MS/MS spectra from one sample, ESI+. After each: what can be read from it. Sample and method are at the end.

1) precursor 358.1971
large (30-100%): 245.1135 [C10H17N2O5+]
medium (5-30%): 86.0966 [C5H12N+]; 183.1491 [C10H19N2O+]; 211.1442 [C11H19N2O2+]; 358.1972 [C16H28N3O6+ precursor]
small (0-5%): 84.0445; 84.0809; 98.0602; 126.0551; 129.1022; 148.0607 [C5H10NO4+]; 195.0739; 227.1024; 234.0655; 317.1014
What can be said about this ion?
[M+H]+ of C16H27N3O6; a weak lead is Ile-Pro-Glu, CCC(C)C(N)C(=O)N1CCCC1C(=O)NC(CCC(=O)O)C(=O)O or something close to it. Estimated probability 0.53. Retention 1.0 min.
Candidates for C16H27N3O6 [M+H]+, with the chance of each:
  Ile-Pro-Glu, CCC(C)C(N)C(=O)N1CCCC1C(=O)NC(CCC(=O)O)C(=O)O 23%
  Leu-Pro-Glu, CC(C)CC(N)C(=O)N1CCCC1C(=O)NC(CCC(=O)O)C(=O)O 17%
  none of these 60%

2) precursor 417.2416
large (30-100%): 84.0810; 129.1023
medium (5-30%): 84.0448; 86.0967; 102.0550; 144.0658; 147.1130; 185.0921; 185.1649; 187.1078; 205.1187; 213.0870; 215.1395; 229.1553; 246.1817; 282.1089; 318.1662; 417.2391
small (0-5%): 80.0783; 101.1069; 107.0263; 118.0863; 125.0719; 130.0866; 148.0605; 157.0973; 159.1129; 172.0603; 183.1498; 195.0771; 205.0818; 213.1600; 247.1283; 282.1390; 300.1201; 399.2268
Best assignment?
Candidate ion formulas, none certain: C20H37N2O5S+, score 0.09. Small ions: 147.1130 C6H15N2O2+, 144.0658 C6H10NO3+, 129.1023 C6H13N2O+, 102.0550 C4H8NO2+, 86.0967 C5H12N+, 84.0810 C5H10N+, 84.0448 C4H6NO+. Often a marker: 84.0810 (lysine or pipecolate immonium); isomers are possible. Retention 1.0 min.

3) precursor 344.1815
large (30-100%): 231.0978 [C9H15N2O5+]
medium (5-30%): 86.0966 [C5H12N+]; 116.0707 [C5H10NO2+]; 183.1495 [C10H19N2O+]; 211.1441 [C11H19N2O2+]; 344.1824 [C15H26N3O6+ precursor]
small (0-5%): 98.0600; 118.0865; 126.0548; 134.0452; 141.1023; 183.1133; 199.1087; 201.1240; 211.1078; 212.1032; 213.0873; 227.1033; 229.1176
Which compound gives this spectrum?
[M+H]+ of C15H25N3O6; a weak lead is Ile-Pro-Asp, CCC(C)C(N)C(=O)N1CCCC1C(=O)NC(CC(=O)O)C(=O)O or something close to it. Estimated probability 0.52. Retention 1.1 min.
Candidates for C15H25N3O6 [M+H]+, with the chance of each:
  Ile-Pro-Asp, CCC(C)C(N)C(=O)N1CCCC1C(=O)NC(CC(=O)O)C(=O)O 16%
  Leu-Pro-Asp, CC(C)CC(N)C(=O)N1CCCC1C(=O)NC(CC(=O)O)C(=O)O 14%
  none of these 70%

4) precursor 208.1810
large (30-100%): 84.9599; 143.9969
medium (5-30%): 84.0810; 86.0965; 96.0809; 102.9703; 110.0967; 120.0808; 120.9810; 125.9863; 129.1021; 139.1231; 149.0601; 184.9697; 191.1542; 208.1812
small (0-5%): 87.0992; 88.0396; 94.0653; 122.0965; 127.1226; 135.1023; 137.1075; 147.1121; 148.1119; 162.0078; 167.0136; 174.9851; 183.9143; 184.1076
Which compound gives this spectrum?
Mass differences fit NH3 to 191.1542. Small ions: 139.1231 C8H15N2+, 120.0808 C8H10N+, 110.0967 C7H12N+, 96.0809 C6H10N+, 86.0965 C5H12N+, 84.0810 C5H10N+. Often a marker: 120.0808 (phenylalanine immonium), 84.0810 (lysine or pipecolate immonium); isomers are possible. Retention 1.1 min.

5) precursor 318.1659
large (30-100%): 86.0966 [C5H12N+]; 132.1020 [C6H14NO2+]; 141.0659 [C6H9N2O2+]; 159.0766 [C6H11N2O3+]; 187.0716 [C7H11N2O4+]
medium (5-30%): 84.0446 [C4H6NO+]; 88.0395 [C3H6NO2+]; 96.0446 [C5H6NO+]; 102.0550 [C4H8NO2+]; 115.0867 [C5H11N2O+]; 124.0396 [C6H6NO2+]; 129.1021 [C6H13N2O+]; 144.0656 [C6H10NO3+]; 162.0760 [C6H12NO4+]; 173.1284 [C8H17N2O2+]; 201.1236 [C9H17N2O3+]; 247.1291 [C10H19N2O5+ loss of C3H5NO]; 254.1499 [C12H20N3O3+ loss of CH2O2 + H2O]
small (0-5%): 84.0809; 99.0554; 113.0710; 114.0550; 141.1020; 142.0503 [C6H8NO3+]; 143.1181; 166.0861; 169.0610; 170.0449; 183.1142; 189.1234; 203.1396; 212.0921; 229.1176; 243.1334; 259.1453; 318.1664 [C13H24N3O6+ precursor]
Identity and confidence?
[M+H]+ of C13H23N3O6; a weak lead is Gly-Glu-Leu, CC(C)CC(NC(=O)C(CCC(=O)O)NC(=O)CN)C(=O)O or something close to it. Class: Carboxylic acids and derivatives. Estimated probability 0.51. Retention 1.1 min.
Candidates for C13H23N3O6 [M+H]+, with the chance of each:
  Gly-Glu-Leu, CC(C)CC(NC(=O)C(CCC(=O)O)NC(=O)CN)C(=O)O 33%
  Gly-Glu-Ile, CCC(C)C(NC(=O)C(CCC(=O)O)NC(=O)CN)C(=O)O 9%
  none of these 58%

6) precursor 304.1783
large (30-100%): 86.0966 [C5H12N+]; 132.1020 [C6H14NO2+]; 245.1287 [C14H17N2O2+ loss of CH5N3]; 304.1772 [C15H22N5O2+ precursor]
medium (5-30%): 85.0397 [C3H5N2O+]; 88.0395 [C3H6NO2+]; 98.0601 [C5H8NO+]; 120.0809 [C8H10N+]; 127.0503 [C5H7N2O2+]; 143.1179 [C7H15N2O+]; 145.0609; 155.0453; 159.1133 [C7H15N2O2+]; 173.0558; 189.1236; 217.1338 [C13H17N2O+ loss of C2H5N3O]; 223.1087; 240.1343; 244.1452 [C14H18N3O+ loss of CH4N2O]; 287.1506 [C15H19N4O2+ loss of NH3]
small (0-5%): 99.0556; 110.0239; 145.0967; 171.1133; 173.0928; 175.0871; 187.1078; 200.1071; 201.1232; 208.8823; 216.1503; 226.8935; 227.1024; 247.1296; 269.1142; 286.1404
Which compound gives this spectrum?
Likely N=C(N)NCCCC1NC(=O)C(Cc2ccccc2)NC1=O or a close isomer (C15H21N5O2, [M+H]+). Class: Carboxylic acids and derivatives. Estimated probability 0.72. Retention 1.1 min.
Candidates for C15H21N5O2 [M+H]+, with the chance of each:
  N=C(N)NCCCC1NC(=O)C(Cc2ccccc2)NC1=O 72%
  none of these 28%

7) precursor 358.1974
large (30-100%): 245.1134 [C10H17N2O5+]
medium (5-30%): 86.0966 [C5H12N+]; 183.1492 [C10H19N2O+]; 211.1444 [C11H19N2O2+]; 358.1975 [C16H28N3O6+ precursor]
small (0-5%): 98.0599; 126.0546; 148.0605; 227.1029
Annotation?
[M+H]+ of C16H27N3O6; a weak lead is Ile-Pro-Glu, CCC(C)C(N)C(=O)N1CCCC1C(=O)NC(CCC(=O)O)C(=O)O or something close to it. Estimated probability 0.53. Retention 1.1 min.
Candidates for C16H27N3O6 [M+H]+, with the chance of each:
  Ile-Pro-Glu, CCC(C)C(N)C(=O)N1CCCC1C(=O)NC(CCC(=O)O)C(=O)O 23%
  Leu-Pro-Glu, CC(C)CC(N)C(=O)N1CCCC1C(=O)NC(CCC(=O)O)C(=O)O 17%
  none of these 60%

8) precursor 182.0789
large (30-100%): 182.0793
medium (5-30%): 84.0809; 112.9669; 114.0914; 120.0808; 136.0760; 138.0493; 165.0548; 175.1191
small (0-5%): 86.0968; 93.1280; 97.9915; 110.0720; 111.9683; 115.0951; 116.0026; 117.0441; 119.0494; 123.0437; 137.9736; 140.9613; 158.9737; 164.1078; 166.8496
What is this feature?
Tentative composition C7H13NNaO3+. A better scan would help confirm this. Retention 1.1 min.

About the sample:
Source: Bacillus subtilis
MS platform: Q Exactive
Title: Bacillus-Fungus interaction IV
